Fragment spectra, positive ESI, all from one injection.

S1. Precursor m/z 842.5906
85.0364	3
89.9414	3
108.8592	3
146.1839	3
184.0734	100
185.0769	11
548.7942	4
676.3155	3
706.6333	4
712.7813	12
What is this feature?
Best ion formula, uncertain: C46H85NO10P+. This scan alone may not settle the call. Retention time: 20.2 min.
Peaks: 184.0734 C5H15NO4P+ | 706.6333 C44H84NO5+

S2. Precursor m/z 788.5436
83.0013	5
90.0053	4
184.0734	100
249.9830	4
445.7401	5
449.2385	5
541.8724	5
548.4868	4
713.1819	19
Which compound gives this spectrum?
C42H79NO10P+; most likely C42H78NO10P as [M+H]+. No structure assigned. Retention time: 20.2 min.
Peaks: 184.0734 C5H15NO4P+

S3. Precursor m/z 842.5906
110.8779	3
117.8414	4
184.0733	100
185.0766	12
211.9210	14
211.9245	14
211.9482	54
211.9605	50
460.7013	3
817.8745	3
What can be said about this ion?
Best ion formula, uncertain: C46H85NO10P+. This scan alone may not settle the call. Retention time: 20.3 min.

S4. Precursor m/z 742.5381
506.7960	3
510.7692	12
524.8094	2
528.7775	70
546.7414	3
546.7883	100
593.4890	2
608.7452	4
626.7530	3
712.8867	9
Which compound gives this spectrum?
Best ion formula, uncertain: C41H77NO8P+. The call may need more than this one scan. Some main peaks are unassigned, so the spectrum may be mixed. Retention time: 20.3 min.

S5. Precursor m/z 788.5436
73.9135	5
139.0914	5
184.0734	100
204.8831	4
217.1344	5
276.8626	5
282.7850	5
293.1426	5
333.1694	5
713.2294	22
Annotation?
C42H79NO10P+; most likely C42H78NO10P as [M+H]+. No structure assigned. Retention time: 20.4 min.
Peaks: 184.0734 C5H15NO4P+ | 333.1694 C19H25O5+

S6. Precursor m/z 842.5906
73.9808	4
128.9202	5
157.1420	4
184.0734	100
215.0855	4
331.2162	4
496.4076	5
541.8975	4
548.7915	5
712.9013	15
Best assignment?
Best ion formula, uncertain: C46H85NO10P+. Retention time: 20.4 min.
Peaks: 184.0734 C5H15NO4P+ | 215.0855 C17H11+

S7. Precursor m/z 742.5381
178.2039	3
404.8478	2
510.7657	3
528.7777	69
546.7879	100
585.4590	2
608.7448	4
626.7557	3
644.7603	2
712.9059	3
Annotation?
Best ion formula, uncertain: C41H77NO8P+. The call may need more than this one scan. Some main peaks are unassigned, so the spectrum may be mixed. Retention time: 20.4 min.

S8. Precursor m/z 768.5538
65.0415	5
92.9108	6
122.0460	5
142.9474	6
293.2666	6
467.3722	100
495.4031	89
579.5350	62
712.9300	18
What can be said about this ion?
Best ion formula, uncertain: C43H79NO8P+. This scan alone may not settle the call. Retention time: 20.4 min.
Peaks: 467.3722 C28H51O5+ | 579.5350 C37H71O4+

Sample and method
Source: Saccharomyces cerevisiae
MS platform: Q Exactive
Material: yeast lipid extract spiked with target lipid standards
Method: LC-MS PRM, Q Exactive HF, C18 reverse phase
Dataset: MetaboLights MTBLS1376 - GNPS LipidCreator workbench to probe the lipidomic landscape - Targeted lipidomics analysis of S. cerevisiae to determine true and false identification
Accession: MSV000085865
